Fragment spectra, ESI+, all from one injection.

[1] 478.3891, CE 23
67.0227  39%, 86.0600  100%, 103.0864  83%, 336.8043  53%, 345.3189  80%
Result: Ion formula probably C29H52NO4+. This scan alone may not settle the call. Much of the strong signal is not assigned to this ion. The spectrum may be mixed. Retention 529 s.

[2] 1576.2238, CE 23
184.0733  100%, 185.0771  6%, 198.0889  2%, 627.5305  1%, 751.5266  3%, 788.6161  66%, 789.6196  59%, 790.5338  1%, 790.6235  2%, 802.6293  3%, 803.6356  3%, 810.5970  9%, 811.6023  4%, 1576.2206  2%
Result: Ion formula probably C88H173N2O16P2+. This ion alone may not settle the call. Much of the strong signal is not assigned to this ion. Retention 479 s.

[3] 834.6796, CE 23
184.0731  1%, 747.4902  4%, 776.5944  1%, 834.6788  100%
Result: Ion formula probably C48H93NNaO8+. This scan alone may not settle the call. Retention 518 s.

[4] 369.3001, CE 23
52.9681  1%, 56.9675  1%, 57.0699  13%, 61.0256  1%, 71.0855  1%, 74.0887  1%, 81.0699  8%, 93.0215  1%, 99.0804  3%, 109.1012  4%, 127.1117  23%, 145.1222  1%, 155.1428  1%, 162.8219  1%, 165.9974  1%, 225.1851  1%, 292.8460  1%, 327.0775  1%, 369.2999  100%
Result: Ion formula probably C22H41O4+. Retention 501 s.

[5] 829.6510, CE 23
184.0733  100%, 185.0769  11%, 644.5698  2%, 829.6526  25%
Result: Ion formula probably C47H91NO8P+. Retention 500 s.

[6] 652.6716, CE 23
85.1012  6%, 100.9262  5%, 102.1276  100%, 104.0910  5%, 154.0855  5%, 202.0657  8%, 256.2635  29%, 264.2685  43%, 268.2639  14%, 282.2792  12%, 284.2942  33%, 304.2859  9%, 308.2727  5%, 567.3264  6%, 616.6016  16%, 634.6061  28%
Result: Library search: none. Tentative formulas, best first: C41H86N3O2+ 0.54. Retention 512 s.

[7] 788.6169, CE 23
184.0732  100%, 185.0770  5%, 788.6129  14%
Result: Likely the lipid PC 36:1 (C44H86NO8P, [M+H]+). Retention 498 s.

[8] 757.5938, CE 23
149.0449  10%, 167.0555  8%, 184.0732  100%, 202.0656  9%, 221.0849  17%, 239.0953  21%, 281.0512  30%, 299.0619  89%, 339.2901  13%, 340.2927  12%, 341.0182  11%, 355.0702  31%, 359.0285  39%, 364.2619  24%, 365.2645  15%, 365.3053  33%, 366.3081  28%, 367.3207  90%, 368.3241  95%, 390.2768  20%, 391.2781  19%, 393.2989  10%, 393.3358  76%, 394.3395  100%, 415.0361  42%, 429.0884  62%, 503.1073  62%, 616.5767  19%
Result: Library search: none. No formula scored well. Retention 500 s.

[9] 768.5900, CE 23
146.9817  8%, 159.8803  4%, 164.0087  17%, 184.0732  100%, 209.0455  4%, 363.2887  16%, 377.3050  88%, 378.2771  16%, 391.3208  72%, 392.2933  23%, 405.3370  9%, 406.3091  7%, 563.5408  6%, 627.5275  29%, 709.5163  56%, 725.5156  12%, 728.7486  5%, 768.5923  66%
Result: Composition C44H83NO7P+; not identified further. Class: Glycerophospholipids. This scan alone may not settle the call. Retention 502 s.

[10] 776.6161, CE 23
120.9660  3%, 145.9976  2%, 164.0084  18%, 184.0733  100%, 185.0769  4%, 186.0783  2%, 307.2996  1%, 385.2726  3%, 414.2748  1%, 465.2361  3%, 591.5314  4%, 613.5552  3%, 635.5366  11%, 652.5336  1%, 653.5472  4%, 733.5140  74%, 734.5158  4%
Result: Lipid PC 35:0 (C43H86NO8P, [M+H]+); chains and positions are not fixed. This scan alone may not settle the call. The spectrum may be mixed. Retention 490 s.

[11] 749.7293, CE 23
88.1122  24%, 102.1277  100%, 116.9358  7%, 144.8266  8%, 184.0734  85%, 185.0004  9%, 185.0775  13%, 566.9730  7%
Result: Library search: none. No formula scored well. Retention 533 s.

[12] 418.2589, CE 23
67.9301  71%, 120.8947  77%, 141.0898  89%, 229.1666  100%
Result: Ion formula probably C24H36NO5+. Retention 527 s.

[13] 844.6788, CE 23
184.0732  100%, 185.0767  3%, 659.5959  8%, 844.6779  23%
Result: Assigned ions: 659.5959 C43H79O4+, 184.0732 C5H15NO4P+. C48H95NO8P+; most likely C48H94NO8P as [M+H]+. No structure assigned. Class: Glycerophospholipids. Retention 538 s.

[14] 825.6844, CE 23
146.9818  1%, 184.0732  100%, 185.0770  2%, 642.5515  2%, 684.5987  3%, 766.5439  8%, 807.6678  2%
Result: Ion formula probably C48H94N2O6P+. Class: Sphingolipids. Retention 495 s.

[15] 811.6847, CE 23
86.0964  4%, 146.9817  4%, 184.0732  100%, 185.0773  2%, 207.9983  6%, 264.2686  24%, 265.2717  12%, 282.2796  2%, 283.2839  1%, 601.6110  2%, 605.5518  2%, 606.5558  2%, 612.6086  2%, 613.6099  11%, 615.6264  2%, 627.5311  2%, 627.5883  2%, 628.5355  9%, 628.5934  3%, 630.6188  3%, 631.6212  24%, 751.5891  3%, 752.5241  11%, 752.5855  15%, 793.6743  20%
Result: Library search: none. No formula scored well. Mass differences fit H2O to 793.6743, C6H12O6 to 631.6212. Retention 497 s.

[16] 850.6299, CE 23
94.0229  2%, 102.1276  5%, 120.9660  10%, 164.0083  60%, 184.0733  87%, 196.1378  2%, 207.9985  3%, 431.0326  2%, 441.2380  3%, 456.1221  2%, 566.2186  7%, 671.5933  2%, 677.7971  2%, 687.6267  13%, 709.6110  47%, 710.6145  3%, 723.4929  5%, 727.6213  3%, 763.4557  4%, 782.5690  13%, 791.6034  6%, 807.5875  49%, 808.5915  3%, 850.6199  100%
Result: Ion formula probably C47H90NNaO8P+. Class: Glycerophospholipids. Retention 533 s.

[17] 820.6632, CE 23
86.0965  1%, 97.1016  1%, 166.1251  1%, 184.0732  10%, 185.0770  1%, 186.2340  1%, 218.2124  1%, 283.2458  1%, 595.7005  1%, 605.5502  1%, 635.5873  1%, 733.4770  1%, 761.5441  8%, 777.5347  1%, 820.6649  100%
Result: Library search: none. No formula scored well. Retention 509 s.

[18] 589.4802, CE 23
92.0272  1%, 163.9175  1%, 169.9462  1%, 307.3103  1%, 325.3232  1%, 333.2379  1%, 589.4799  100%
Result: Ion formula probably C35H66NaO5+. This ion alone may not settle the call. Retention 487 s.

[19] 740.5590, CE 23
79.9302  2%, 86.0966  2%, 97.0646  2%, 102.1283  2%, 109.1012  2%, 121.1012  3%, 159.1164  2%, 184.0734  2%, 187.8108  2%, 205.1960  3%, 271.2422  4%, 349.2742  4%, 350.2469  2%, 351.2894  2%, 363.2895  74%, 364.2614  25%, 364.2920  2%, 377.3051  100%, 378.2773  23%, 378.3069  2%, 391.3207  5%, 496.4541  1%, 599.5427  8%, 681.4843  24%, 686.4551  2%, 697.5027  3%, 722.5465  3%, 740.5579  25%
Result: Peaks explained: 377.3051 C24H41O3+, 364.2614 C18H39NO4P+, 363.2895 C23H39O3+. C42H79NO7P+; most likely C42H78NO7P as [M+H]+. No structure assigned. Class: Glycerophospholipids. Retention 474 s.

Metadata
Organism: Homo sapiens
Mass spectrometer: Thermo Orbitrap Exploris 240
Preparation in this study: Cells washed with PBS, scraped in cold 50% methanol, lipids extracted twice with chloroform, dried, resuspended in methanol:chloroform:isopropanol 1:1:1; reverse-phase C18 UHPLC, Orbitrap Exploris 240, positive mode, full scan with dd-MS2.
Time: 24 hours post infection
Treatment: HCMV infection (TB40/E-GFP)
Material: cultured fibroblast cells
Strain: HFF-hTERT fibroblasts
Study: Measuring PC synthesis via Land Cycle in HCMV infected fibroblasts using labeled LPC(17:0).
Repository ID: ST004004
